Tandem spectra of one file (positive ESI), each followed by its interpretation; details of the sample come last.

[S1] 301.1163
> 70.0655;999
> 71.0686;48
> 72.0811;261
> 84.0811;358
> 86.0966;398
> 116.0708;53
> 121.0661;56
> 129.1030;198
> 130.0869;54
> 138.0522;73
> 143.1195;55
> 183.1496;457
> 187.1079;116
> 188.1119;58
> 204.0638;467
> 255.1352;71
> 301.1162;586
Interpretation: [M+Na]+ of C14H18N2O4; probably tyrosyl-proline, NC(Cc1ccc(O)cc1)C(=O)N1CCCC1C(=O)O or a near isomer. This ion alone may not settle the call. Observed at 32 s.
Fragment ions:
  m/z 70.0655 C4H8N+
  m/z 72.0811 C4H10N+
  m/z 84.0811 C5H10N+
  m/z 86.0966 C5H12N+
  m/z 116.0708 C5H10NO2+ (loss of C9H8NNaO2)
  m/z 129.1030 C6H13N2O+ (loss of C8H5NaO3)
  m/z 130.0869 C6H12NO2+ (loss of C8H6NNaO2)
  m/z 138.0522 C5H9NNaO2+ (loss of C9H9NO2)
  m/z 187.1079 C8H15N2O3+ (loss of C6H3NaO)
  m/z 204.0638 C9H11NNaO3+ (loss of C5H7NO)
  m/z 301.1162 precursor

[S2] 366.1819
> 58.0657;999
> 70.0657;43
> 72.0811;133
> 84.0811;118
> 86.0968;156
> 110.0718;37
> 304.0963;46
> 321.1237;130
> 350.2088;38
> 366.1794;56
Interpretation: Neutral losses: C2H7N to 321.1237. Fragments with one fitting formula: 86.0968 C5H12N+, 84.0811 C5H10N+, 72.0811 C4H10N+, 58.0657 C3H8N+. Commonly read as 86.0968 (leucine or isoleucine immonium), though other structures fit. Tentative formulas, best first: C21H24N3O3+ (77% of fragment height). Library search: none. Observed at 125 s.

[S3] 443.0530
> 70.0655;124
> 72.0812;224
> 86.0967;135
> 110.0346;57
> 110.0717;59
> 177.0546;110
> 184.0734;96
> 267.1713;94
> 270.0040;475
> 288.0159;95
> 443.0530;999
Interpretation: Fragments with one fitting formula: 110.0346 C4H4N3O+, 86.0967 C5H12N+, 72.0812 C4H10N+, 70.0655 C4H8N+. Commonly read as 70.0655 (proline immonium), though other structures fit. Formula: undetermined. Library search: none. Observed at 132 s.

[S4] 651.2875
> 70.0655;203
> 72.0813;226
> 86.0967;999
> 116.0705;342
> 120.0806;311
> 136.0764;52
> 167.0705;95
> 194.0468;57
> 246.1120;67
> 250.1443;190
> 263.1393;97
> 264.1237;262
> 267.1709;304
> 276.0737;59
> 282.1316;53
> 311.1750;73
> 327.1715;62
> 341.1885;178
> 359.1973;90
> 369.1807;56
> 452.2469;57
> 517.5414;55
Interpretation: Fragments with one fitting formula: 136.0764 C8H10NO+, 120.0806 C8H10N+, 116.0705 C5H10NO2+, 86.0967 C5H12N+, 72.0813 C4H10N+, 70.0655 C4H8N+. Commonly read as 120.0806 (phenylalanine immonium), 86.0967 (leucine or isoleucine immonium), 70.0655 (proline immonium), though other structures fit. Formula: undetermined. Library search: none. Observed at 213 s.

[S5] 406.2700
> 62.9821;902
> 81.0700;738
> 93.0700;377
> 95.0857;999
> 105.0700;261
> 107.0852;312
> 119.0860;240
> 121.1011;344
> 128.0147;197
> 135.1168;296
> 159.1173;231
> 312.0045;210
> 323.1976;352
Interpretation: Ion formula probably C22H36N3O4+. Observed at 287 s.
Fragment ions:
  m/z 81.0700 C6H9+
  m/z 93.0700 C7H9+
  m/z 95.0857 C7H11+
  m/z 105.0700 C8H9+
  m/z 107.0852 C8H11+
  m/z 119.0860 C9H11+
  m/z 121.1011 C9H13+
  m/z 135.1168 C10H15+
  m/z 159.1173 C12H15+
  m/z 323.1976 C17H27N2O4+ (loss of C5H9N)

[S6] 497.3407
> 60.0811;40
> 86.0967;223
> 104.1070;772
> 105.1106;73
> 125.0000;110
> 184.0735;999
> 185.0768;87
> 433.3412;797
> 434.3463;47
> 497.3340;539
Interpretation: Ion formula probably C24H51NO7P+. What was isolated is the M+1 isotope of that ion. Observed at 390 s.

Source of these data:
Organism: Mus musculus
Instrument: Q Exactive
This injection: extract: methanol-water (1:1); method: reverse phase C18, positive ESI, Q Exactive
Title: ABX 3D Mouse Plates 1-16
Accession: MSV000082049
